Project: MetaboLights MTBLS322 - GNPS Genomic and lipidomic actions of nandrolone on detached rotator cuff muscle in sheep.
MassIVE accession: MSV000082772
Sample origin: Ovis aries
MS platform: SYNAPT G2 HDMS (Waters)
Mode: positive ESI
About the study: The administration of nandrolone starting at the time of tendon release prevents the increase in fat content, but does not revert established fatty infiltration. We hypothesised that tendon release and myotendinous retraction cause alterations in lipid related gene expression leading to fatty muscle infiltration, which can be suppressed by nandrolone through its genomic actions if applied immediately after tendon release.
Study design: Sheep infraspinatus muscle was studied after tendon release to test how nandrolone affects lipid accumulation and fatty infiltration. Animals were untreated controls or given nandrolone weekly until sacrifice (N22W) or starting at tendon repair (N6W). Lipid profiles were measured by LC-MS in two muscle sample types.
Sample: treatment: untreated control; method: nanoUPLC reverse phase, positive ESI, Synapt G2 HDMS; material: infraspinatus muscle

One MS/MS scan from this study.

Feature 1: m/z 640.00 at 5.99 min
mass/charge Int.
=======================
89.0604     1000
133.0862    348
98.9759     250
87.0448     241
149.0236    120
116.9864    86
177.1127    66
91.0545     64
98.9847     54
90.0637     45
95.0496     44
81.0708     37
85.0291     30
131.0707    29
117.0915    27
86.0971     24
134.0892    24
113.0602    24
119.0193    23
Likely inorganic or metal-containing ion. This scan alone may not settle the call. (p = 0.78)
